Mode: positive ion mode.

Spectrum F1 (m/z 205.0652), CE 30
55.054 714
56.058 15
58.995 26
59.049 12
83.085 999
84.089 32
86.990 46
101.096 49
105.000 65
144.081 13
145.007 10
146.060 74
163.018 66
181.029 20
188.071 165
Low-mass fragments fit 83.085 C6H11+, 55.054 C4H7+. The spectrum may be mixed. RT 137 s.

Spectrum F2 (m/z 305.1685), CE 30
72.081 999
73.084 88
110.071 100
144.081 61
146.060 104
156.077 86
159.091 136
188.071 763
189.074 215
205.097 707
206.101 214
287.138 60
Likely Val-trp, CC(C)C(N)C(=O)NC(Cc1c[nH]c2ccccc12)C(=O)O or a close isomer (C16H21N3O3, [M+H]+). Class: Carboxylic acids and derivatives. What was isolated is the M+1 isotope of that ion. The spectrum may be mixed. RT 138 s.

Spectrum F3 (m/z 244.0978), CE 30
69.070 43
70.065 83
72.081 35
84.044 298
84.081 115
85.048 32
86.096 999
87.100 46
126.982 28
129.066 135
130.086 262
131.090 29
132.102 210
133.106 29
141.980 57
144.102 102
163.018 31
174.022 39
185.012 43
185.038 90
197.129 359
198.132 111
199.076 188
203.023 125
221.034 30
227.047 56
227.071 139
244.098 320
C9H19NNaO3S+; most likely C9H19NO3S as [M+Na]+. No structure assigned. A better scan would help confirm this. RT 140 s.
Possible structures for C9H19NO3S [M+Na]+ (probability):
- 3-sulfanylhexan-1-ol-cysteine, CCCC(CCO)SCC(N)C(=O)O: 10%
- something else: 90%
Peaks:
- 69.070: C5H9+
- 70.065: C4H8N+
- 84.044: C4H6NO+
- 84.081: C5H10N+
- 86.096: C5H12N+
- 130.086: C6H12NO2+
- 132.102: C6H14NO2+
- 144.102: C7H14NO2+ (C2H5NaOS lost)
- 199.076: C8H16NaO2S+ (CH3NO lost)
- 227.071: C9H16NaO3S+ (NH3 lost)
- 244.098: C9H19NNaO3S+ (precursor)

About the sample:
Sample origin: Medicago sativa (alfalfa silage)
Mass spectrometer: Thermo Orbitrap Exploris 120
Method: positive mode
Material: alfalfa silage
Treatment: no inoculation (water spray control)
Sample metadata: sample source: CK Silage; chromatography: Reversed phase; Phenomenex Kinetex HILIC (50 x 2.1 mm, 2.6 μm)
Project: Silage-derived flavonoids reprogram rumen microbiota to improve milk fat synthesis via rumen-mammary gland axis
